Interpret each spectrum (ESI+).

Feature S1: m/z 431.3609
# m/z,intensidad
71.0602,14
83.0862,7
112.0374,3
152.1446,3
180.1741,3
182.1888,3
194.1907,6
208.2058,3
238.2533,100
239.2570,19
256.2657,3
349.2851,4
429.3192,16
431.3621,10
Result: Low-mass fragments fit 83.0862 C6H11+, 71.0602 C3H7N2+. No formula scored well. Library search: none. It comes off at 34.7 min.

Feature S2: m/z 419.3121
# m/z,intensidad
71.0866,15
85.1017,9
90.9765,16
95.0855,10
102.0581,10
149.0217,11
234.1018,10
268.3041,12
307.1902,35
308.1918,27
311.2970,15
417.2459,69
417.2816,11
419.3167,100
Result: Low-mass fragments fit 95.0855 C7H11+, 85.1017 C6H13+. No formula scored well. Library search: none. It comes off at 35.7 min.

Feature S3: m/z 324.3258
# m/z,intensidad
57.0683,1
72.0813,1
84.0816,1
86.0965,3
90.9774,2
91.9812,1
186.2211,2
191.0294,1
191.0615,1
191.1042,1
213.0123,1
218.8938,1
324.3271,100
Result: Composition C21H42NO+; not identified further. It comes off at 35.9 min.

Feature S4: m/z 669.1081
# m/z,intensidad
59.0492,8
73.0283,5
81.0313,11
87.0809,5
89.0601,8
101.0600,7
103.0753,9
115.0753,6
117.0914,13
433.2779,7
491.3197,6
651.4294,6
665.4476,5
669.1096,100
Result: Low-mass fragments fit 117.0914 C6H13O2+, 115.0753 C6H11O2+, 103.0753 C5H11O2+, 101.0600 C5H9O2+, 89.0601 C4H9O2+, 87.0809 C5H11O+, 73.0283 C3H5O2+, 59.0492 C3H7O+. No formula scored well. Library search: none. It comes off at 35.9 min.

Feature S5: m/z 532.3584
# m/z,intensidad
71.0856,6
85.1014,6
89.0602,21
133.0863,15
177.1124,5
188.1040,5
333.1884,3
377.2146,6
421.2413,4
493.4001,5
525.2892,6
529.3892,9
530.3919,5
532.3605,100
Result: Low-mass fragments fit 133.0863 C6H13O3+, 89.0602 C4H9O2+, 85.1014 C6H13+, 71.0856 C5H11+. No formula scored well. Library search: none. It comes off at 36.5 min.

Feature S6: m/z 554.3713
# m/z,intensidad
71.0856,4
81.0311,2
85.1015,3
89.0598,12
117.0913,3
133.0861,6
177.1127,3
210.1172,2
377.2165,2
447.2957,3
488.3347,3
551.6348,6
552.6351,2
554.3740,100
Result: Low-mass fragments fit 133.0861 C6H13O3+, 117.0913 C6H13O2+, 89.0598 C4H9O2+, 85.1015 C6H13+, 71.0856 C5H11+. No formula scored well. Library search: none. It comes off at 36.6 min.

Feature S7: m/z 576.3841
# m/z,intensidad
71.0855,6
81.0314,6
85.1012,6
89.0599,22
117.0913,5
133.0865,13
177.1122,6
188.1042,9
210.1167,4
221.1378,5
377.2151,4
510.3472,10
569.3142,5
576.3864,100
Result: Low-mass fragments fit 133.0865 C6H13O3+, 117.0913 C6H13O2+, 89.0599 C4H9O2+, 85.1012 C6H13+, 71.0855 C5H11+. No formula scored well. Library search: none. It comes off at 36.7 min.

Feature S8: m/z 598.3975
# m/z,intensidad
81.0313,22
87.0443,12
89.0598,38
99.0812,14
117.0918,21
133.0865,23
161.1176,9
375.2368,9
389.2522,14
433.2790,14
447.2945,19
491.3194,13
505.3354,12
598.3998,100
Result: Low-mass fragments fit 161.1176 C8H17O3+, 133.0865 C6H13O3+, 117.0918 C6H13O2+, 99.0812 C6H11O+, 89.0598 C4H9O2+, 87.0443 C4H7O2+. No formula scored well. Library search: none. It comes off at 37.0 min.

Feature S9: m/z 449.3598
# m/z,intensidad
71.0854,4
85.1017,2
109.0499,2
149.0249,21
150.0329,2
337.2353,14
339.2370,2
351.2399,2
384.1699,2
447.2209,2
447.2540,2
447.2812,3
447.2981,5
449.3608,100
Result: Composition C26H50NaO4+; not identified further. This scan alone may not settle the call. It comes off at 37.3 min.

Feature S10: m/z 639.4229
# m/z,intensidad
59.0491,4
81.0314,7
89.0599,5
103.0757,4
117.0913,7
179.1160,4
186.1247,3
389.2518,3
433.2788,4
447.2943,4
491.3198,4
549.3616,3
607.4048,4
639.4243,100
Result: Low-mass fragments fit 117.0913 C6H13O2+, 103.0757 C5H11O2+, 89.0599 C4H9O2+, 59.0491 C3H7O+. No formula scored well. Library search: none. It comes off at 37.4 min.

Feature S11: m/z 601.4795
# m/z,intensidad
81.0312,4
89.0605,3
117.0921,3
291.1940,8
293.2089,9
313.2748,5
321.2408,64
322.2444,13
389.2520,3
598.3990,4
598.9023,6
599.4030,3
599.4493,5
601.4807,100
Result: C36H66NaO5+; most likely C36H66O5 as [M+Na]+. No structure assigned. Confidence 0.74. It comes off at 37.5 min.
Assigned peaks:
- 81.0312 C3H6NaO+
- 117.0921 C6H13O2+
- 291.1940 C16H28NaO3+
- 293.2089 C16H30NaO3+
- 313.2748 C19H37O3+
- 321.2408 C18H34NaO3+
- 601.4807 C36H66NaO5+ (precursor)

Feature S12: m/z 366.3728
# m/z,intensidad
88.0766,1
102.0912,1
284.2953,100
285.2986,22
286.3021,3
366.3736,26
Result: Likely N-cyclohexyloctadecanamide, CCCCCCCCCCCCCCCCCC(=O)NC1CCCCC1 or a close isomer (C24H47NO, [M+H]+). Confidence 0.78. It comes off at 37.9 min.
Chance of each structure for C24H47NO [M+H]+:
- N-cyclohexyloctadecanamide, CCCCCCCCCCCCCCCCCC(=O)NC1CCCCC1, p=0.78
- something else, p=0.22
Assigned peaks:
- 284.2953 C18H38NO+ (C6H10 lost)
- 366.3736 C24H48NO+ (precursor)

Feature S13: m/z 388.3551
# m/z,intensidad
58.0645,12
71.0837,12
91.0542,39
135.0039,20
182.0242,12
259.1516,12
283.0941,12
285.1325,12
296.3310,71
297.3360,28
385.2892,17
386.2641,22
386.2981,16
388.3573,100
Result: Composition C24H47NNaO+; not identified further. This ion alone may not settle the call. It comes off at 37.9 min.

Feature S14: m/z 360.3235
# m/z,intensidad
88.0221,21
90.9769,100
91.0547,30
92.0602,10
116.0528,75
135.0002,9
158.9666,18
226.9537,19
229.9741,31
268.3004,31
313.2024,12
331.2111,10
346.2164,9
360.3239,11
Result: Best ion formula, uncertain: C22H43NNaO+. This ion alone may not settle the call. Some main peaks are unassigned, so the spectrum may be mixed. It comes off at 39.2 min.

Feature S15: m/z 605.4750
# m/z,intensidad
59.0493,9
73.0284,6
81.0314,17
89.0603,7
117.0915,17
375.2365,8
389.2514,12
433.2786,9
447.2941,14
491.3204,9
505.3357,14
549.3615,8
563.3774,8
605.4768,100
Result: C35H66NaO6+; most likely C35H66O6 as [M+Na]+. No structure assigned. This scan alone may not settle the call. Confidence 0.88. It comes off at 39.4 min.
Assigned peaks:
- 59.0493 C3H7O+
- 73.0284 C3H5O2+
- 81.0314 C3H6NaO+
- 117.0915 C6H13O2+
- 605.4768 C35H66NaO6+ (precursor)

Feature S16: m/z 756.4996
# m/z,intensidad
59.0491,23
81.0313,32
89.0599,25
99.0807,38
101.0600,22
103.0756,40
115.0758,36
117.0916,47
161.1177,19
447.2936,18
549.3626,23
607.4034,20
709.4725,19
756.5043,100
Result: Low-mass fragments fit 161.1177 C8H17O3+, 117.0916 C6H13O2+, 115.0758 C6H11O2+, 103.0756 C5H11O2+, 101.0600 C5H9O2+, 99.0807 C6H11O+, 89.0599 C4H9O2+, 59.0491 C3H7O+. Candidate ion formulas, none certain: C39H70N3O11+ (score 0.18, explains 90%). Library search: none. It comes off at 39.7 min.

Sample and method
Source: Streptomyces
Instrument: maXis
Preparation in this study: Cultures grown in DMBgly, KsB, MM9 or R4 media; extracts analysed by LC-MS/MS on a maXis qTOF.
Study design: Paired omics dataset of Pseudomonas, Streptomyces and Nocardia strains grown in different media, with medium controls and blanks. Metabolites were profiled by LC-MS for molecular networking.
Run details: strain: SW4; medium: R4
Title: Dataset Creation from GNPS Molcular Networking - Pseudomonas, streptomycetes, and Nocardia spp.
Keywords: paired omics, Pseudomonas, Nocardia, Streptomycetes
Repository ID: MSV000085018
